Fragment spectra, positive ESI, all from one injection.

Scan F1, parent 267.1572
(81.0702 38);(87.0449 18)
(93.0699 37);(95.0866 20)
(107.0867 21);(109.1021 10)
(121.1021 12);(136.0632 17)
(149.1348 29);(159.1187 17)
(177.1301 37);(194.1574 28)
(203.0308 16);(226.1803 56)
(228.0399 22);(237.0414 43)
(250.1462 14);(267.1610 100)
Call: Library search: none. No formula scored well. Low-mass fragments fit 109.1021 C8H13+, 93.0699 C7H9+, 87.0449 C4H7O2+, 81.0702 C6H9+. Retention time: 3.4 min.

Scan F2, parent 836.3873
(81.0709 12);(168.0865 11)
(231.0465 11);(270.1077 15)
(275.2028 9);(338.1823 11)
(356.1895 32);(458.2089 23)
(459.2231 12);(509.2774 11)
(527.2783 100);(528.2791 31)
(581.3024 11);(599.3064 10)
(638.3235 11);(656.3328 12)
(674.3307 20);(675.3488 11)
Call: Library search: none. No formula scored well. Low-mass fragments fit 81.0709 C6H9+. Retention time: 3.4 min.

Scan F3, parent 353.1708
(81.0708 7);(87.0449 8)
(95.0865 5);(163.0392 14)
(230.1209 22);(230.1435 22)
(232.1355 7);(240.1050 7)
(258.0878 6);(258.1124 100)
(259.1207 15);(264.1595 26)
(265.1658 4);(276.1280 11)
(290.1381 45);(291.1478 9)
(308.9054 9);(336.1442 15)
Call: Tentative composition C17H25N2O6+. Estimated probability 0.76. Retention time: 3.4 min.

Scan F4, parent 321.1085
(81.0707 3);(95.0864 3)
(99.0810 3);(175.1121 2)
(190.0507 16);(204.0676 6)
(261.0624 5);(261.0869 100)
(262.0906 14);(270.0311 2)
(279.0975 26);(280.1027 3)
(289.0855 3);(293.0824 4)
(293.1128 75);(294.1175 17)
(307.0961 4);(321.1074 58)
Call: Fragment formulas: 293.1128 C14H17N2O5+, 279.0975 C13H15N2O5+, 261.0869 C13H13N2O4+, 190.0507 C10H8NO3+. Ion C15H17N2O6+, likely [M+H]+ of C15H16N2O6; structure open. Estimated probability 0.74. Retention time: 3.4 min.

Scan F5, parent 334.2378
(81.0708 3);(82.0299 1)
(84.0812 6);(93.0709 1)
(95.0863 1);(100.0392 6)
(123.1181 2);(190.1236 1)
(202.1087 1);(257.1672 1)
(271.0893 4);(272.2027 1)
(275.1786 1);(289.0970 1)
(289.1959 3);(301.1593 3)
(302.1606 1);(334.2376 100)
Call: Assigned ions: 100.0392 C4H6NO2+, 95.0863 C7H11+, 84.0812 C5H10N+, 81.0708 C6H9+. Tentative composition C20H32NO3+. Retention time: 3.4 min.

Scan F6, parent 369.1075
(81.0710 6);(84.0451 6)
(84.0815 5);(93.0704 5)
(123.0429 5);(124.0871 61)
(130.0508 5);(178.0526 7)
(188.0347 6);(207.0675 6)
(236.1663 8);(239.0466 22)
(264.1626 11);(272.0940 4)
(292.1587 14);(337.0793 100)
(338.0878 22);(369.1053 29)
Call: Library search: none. No formula scored well. Low-mass fragments fit 130.0508 C5H8NO3+, 84.0451 C4H6NO+. Retention time: 3.4 min.

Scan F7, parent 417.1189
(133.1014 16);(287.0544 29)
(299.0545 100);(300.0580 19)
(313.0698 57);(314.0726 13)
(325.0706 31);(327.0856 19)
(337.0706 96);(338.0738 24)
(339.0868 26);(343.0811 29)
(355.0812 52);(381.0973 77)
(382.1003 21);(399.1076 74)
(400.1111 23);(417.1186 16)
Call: [M+H]+ of C21H20O9; a weak lead is CC1OC(c2c(O)cc(O)c3c(=O)cc(-c4ccc(O)c(O)c4)oc23)CC(O)C1O or something close to it. Estimated probability 0.51. Retention time: 3.4 min.
Chance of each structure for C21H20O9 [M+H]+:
- 0.13 CC1OC(c2c(O)cc(O)c3c(=O)cc(-c4ccc(O)c(O)c4)oc23)CC(O)C1O
- 0.04 CC1OC(c2c(O)cc3oc(-c4ccc(O)c(O)c4)cc(=O)c3c2O)CC(O)C1O
- 0.83 other

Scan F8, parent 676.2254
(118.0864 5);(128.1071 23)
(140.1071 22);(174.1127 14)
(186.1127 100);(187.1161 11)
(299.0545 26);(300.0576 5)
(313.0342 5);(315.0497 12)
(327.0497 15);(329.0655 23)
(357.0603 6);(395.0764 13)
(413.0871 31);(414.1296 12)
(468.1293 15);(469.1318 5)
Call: Tentative composition C32H38NO15+. Estimated probability 0.56. Retention time: 3.4 min.

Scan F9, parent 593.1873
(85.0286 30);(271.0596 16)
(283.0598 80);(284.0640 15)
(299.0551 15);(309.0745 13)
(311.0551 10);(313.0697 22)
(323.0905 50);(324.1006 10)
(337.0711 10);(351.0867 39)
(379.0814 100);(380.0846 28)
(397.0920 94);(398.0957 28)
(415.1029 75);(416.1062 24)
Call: Ion C28H33O14+, likely [M+H]+ of C28H32O14; structure open. Estimated probability 0.97. Retention time: 3.4 min.

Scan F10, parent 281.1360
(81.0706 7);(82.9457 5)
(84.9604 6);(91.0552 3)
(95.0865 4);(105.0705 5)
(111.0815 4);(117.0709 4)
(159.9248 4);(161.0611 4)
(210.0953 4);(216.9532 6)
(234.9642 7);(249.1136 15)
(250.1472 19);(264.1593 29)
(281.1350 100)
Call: Ion formula C13H22NaO5+; adduct and structure open. This scan alone may not settle the call. Retention time: 3.5 min.

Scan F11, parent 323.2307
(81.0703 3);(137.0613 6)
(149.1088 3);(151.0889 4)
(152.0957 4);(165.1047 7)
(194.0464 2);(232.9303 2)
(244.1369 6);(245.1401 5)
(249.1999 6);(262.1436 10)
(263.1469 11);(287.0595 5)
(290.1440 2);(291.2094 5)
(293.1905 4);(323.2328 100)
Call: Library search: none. No formula scored well. Low-mass fragments fit 81.0703 C6H9+. Retention time: 3.5 min.

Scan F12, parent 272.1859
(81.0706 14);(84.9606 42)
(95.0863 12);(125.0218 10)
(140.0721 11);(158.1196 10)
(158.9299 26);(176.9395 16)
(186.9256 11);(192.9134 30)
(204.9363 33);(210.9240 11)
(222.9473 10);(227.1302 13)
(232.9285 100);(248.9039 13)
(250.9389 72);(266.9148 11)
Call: Likely inorganic or metal-containing ion. Estimated probability 0.80. Retention time: 3.4 min.

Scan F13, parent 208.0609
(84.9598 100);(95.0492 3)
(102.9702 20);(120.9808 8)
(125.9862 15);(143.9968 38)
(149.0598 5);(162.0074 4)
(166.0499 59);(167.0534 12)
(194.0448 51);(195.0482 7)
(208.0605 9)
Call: Likely calcium adduct ion: CaC4H14N3O4+. Estimated probability 0.65. Retention time: 3.5 min.

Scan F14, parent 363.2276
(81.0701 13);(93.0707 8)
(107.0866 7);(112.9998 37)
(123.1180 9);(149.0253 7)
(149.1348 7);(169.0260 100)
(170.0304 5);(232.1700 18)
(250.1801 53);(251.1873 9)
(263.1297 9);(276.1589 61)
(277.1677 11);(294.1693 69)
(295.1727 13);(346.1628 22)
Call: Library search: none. No formula scored well. Low-mass fragments fit 93.0707 C7H9+, 81.0701 C6H9+. Retention time: 3.5 min.

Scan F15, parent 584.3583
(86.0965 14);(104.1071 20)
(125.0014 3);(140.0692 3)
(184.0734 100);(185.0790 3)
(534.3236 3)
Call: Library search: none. No formula scored well. Low-mass fragments fit 104.1071 C5H14NO+, 86.0965 C5H12N+. Possible markers: 104.1071 (choline). Retention time: 3.5 min.

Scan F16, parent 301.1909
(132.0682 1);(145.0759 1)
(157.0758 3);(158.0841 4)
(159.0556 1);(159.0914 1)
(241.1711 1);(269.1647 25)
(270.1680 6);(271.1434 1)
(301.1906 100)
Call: Tentative composition C18H25N2O2+. Estimated probability 0.57. Retention time: 3.5 min.

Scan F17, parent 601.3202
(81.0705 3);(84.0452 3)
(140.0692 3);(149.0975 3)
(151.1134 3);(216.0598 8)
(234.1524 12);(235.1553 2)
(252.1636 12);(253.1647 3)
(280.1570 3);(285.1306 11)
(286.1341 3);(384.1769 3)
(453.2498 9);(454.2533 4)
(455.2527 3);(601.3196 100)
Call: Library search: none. No formula scored well. Low-mass fragments fit 84.0452 C4H6NO+, 81.0705 C6H9+. Possible markers: 84.0452 (glutamate or glutamine fragment). Retention time: 3.5 min.

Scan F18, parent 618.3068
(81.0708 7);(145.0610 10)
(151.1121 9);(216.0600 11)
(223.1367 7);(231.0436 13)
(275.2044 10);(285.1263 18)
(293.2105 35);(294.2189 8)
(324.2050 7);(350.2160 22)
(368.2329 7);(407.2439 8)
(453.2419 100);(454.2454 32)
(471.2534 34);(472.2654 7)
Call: Assigned ions: 471.2534 C23H39N2O6S+, 293.2105 C18H29O3+. Tentative composition C28H48N3O10S+. Estimated probability 0.67. Retention time: 3.5 min.
Chance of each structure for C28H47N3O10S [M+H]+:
- 0.13 CCCCCC(O)C(C=CC(=O)CCCCCCCC(=O)O)SCC(NC(=O)CCC(N)C(=O)O)C(=O)NCC(=O)O (in silico)
- 0.87 other

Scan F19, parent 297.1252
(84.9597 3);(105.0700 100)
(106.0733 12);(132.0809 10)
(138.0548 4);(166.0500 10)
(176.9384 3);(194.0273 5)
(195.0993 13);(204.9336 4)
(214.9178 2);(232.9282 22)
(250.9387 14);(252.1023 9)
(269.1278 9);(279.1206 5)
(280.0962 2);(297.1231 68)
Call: Ion C17H17N2O3+, likely [M+H]+ of C17H16N2O3; structure open. Estimated probability 0.72. Retention time: 3.4 min.

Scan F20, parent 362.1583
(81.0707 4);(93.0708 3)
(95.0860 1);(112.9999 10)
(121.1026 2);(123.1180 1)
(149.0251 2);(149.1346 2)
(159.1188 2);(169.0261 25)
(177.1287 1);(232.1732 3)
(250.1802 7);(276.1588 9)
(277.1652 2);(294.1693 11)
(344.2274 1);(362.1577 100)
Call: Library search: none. No formula scored well. Losses from the precursor: C3H2O3 to 276.1588. Low-mass fragments fit 93.0708 C7H9+, 81.0707 C6H9+. Retention time: 3.5 min.

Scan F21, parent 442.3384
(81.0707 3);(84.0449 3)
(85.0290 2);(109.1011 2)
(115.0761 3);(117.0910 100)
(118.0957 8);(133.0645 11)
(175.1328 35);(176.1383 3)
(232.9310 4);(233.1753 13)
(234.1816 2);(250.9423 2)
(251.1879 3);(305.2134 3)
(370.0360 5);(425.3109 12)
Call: Assigned ions: 233.1753 C12H25O4+, 175.1328 C9H19O3+, 117.0910 C6H13O2+. Likely PPG (7), CC(O)COC(C)COC(C)COC(C)COC(C)COC(C)COC(C)CO (C21H44O8, [M+NH4]+). Estimated probability 0.73. Retention time: 3.5 min.
Chance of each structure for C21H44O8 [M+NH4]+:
- 0.73 PPG (7), CC(O)COC(C)COC(C)COC(C)COC(C)COC(C)COC(C)CO
- 0.04 CC(O)COCC(C)OCC(C)OCC(C)OCC(C)OCC(C)OCC(C)O
- 0.23 other

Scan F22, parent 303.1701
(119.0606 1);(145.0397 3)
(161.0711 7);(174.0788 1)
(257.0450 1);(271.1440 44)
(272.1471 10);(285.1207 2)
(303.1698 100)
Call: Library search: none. Tentative formulas, best first: C17H23N2O3+ (61% of fragment height). If right, neutral C17H22N2O3, [M+H]+. Losses from the precursor: CH4O to 271.1440. Retention time: 3.3 min.

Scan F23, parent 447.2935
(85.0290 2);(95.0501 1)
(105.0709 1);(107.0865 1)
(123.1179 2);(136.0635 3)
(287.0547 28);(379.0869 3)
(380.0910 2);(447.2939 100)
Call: Ion formula C21H44NaO8+; adduct and structure open. This ion alone may not settle the call. Retention time: 3.5 min.

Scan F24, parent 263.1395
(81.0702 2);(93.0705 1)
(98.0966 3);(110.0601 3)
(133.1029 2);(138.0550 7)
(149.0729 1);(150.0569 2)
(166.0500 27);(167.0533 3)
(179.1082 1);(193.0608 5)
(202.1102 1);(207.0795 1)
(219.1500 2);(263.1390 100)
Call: Tentative composition C14H19N2O3+. This scan alone may not settle the call. Estimated probability 0.76. Retention time: 3.4 min.
Chance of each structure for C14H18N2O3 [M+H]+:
- 0.35 Methohexital, C=CCC1(C(C)C#CCC)C(=O)NC(=O)N(C)C1=O
- 0.65 other

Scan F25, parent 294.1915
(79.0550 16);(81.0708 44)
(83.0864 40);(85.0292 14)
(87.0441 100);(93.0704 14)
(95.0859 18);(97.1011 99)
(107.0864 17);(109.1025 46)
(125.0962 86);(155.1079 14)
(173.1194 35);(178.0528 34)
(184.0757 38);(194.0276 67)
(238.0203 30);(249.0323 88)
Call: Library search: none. No formula scored well. Low-mass fragments fit 97.1011 C7H13+, 87.0441 C4H7O2+, 83.0864 C6H11+, 81.0708 C6H9+, 79.0550 C6H7+. Retention time: 3.5 min.

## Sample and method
Organism or sample type: Zea mays
Instrument: Q-Exactive
Study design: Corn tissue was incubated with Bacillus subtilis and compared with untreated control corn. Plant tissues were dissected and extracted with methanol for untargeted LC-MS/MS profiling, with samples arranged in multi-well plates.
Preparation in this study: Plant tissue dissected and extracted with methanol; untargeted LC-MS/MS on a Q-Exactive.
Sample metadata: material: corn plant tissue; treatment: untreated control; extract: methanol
Title: Corn-Bacillus Interaction V
Repository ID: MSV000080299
